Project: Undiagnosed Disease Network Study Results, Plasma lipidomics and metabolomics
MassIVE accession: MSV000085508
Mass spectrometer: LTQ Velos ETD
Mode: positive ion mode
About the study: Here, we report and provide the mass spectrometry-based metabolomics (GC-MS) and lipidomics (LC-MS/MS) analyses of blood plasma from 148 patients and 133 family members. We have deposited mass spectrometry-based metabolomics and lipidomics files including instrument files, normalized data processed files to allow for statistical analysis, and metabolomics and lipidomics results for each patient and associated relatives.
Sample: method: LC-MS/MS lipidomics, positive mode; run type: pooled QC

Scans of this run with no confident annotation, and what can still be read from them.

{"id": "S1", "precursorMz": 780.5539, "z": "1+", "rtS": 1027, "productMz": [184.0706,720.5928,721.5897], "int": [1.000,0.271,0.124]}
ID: Ion formula probably C44H79NO8P+. This scan alone may not settle the call.

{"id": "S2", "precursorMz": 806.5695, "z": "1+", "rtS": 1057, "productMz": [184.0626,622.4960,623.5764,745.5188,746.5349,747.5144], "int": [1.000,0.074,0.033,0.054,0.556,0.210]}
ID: Ion formula probably C46H81NO8P+. This scan alone may not settle the call. Some main peaks are unassigned, so the spectrum may be mixed.

{"id": "S3", "precursorMz": 778.5400, "rtS": 1063, "productMz": [146.9819,184.0736,463.2224,573.4879,595.4704,719.4626,778.5359], "int": [0.569,0.034,0.031,0.305,1.000,0.454,0.230], "ann": ["C2H5NaO4P+","","","","","C39H69NaO8P+ (C3H9N lost)","C42H78NNaO8P+ precursor"]}
ID: Ion formula probably C42H78NNaO8P+. Likely class: Glycerophospholipids. (p = 0.51)

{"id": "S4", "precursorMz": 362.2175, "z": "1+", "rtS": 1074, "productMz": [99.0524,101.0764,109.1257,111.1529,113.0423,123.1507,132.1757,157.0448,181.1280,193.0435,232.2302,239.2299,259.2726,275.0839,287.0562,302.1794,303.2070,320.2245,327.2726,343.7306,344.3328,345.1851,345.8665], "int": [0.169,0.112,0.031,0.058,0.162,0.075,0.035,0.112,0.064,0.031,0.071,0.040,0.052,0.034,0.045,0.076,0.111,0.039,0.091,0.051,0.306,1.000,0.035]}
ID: The ion is C17H32NO7+. This scan alone may not settle the call.

{"id": "S5", "precursorMz": 806.5692, "z": "1+", "rtS": 1077, "productMz": [184.0858,622.5923,745.7577,746.6244,747.6182], "int": [1.000,0.050,0.052,0.423,0.160], "ann": ["","C43H76NO+ (C3H5O7P lost)","","",""]}
ID: Ion formula probably C46H81NO8P+. Likely class: Glycerophospholipids. (p = 0.86)

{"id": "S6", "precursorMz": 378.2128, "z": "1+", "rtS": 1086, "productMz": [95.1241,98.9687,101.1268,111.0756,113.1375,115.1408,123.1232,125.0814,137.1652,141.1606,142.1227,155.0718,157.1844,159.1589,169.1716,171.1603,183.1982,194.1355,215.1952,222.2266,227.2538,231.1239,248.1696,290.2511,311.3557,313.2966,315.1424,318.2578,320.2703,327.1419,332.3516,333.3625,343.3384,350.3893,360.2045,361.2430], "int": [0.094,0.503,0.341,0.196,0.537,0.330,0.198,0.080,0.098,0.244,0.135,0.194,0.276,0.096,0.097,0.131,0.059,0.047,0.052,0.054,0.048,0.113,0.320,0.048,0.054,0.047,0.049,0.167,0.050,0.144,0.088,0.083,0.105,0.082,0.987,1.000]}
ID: Small ions: 171.1603 C8H19N4+, 142.1227 C8H16NO+.

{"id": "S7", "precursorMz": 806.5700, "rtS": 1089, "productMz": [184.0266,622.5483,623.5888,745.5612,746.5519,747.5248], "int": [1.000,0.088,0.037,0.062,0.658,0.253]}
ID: The ion is C46H81NO8P+. This scan alone may not settle the call.

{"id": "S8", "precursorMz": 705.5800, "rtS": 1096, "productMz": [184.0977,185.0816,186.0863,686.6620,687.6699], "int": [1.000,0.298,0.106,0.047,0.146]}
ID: Ion formula probably C40H82O7P+. This scan alone may not settle the call. Some main peaks are unassigned, so the spectrum may be mixed.

{"id": "S9", "precursorMz": 770.5693, "z": "1+", "rtS": 1097, "productMz": [184.0528,645.5295,646.5120,770.5685], "int": [1.000,0.161,0.394,0.074], "ann": ["","","C40H71O4P+•","C43H81NO8P+ precursor"]}
ID: Ion formula probably C43H81NO8P+.

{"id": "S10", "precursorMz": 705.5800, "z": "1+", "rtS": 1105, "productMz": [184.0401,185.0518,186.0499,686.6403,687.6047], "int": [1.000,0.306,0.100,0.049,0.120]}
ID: Ion formula probably C40H82O7P+. This scan alone may not settle the call. Some main peaks are unassigned, so the spectrum may be mixed.

{"id": "S11", "precursorMz": 780.5500, "rtS": 1141, "productMz": [146.9819,575.5032,593.7499,597.4855,721.4784,780.5517], "int": [0.616,0.356,0.034,1.000,0.792,0.345], "ann": ["C2H5NaO4P+","","","","C39H71NaO8P+ (C3H9N lost)","C42H80NNaO8P+ precursor"]}
ID: C42H80NNaO8P+; most likely C42H80NO8P as [M+Na]+. No structure assigned. (p = 0.82)

{"id": "S12", "precursorMz": 775.5950, "z": "1+", "rtS": 1170, "productMz": [146.9820,184.0736,474.2975,570.5477,591.5229,592.5294,716.5221,775.5957], "int": [1.000,0.048,0.061,0.551,0.033,0.885,0.323,0.132], "ann": ["","C5H15NO4P+","C24H45NO6P+","C35H72NO4+","","C37H70NO4+ (C5H14NO4P lost)","C39H75NO8P+ (C3H9N lost)","C42H84N2O8P+ precursor"]}
ID: Ion formula probably C42H84N2O8P+. This scan alone may not settle the call. (p = 0.74)

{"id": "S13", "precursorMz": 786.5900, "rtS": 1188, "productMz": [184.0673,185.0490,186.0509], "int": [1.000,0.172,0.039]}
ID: Ion formula probably C44H83NO8P+. The selected precursor is its M+2 isotope peak.

{"id": "S14", "precursorMz": 774.5433, "z": "1+", "rtS": 1197, "productMz": [184.0460,185.0420,385.2738,390.2805,649.5143,756.5478], "int": [0.170,0.031,0.269,1.000,0.033,0.160], "ann": ["","","C25H37O3+","C27H36NO+","",""]}
ID: Ion formula probably C45H77NO7P+. (p = 0.72)

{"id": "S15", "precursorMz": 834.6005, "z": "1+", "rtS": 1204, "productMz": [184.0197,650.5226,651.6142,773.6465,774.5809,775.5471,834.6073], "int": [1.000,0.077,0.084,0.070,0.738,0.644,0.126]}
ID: Ion formula probably C48H85NO8P+. This scan alone may not settle the call.
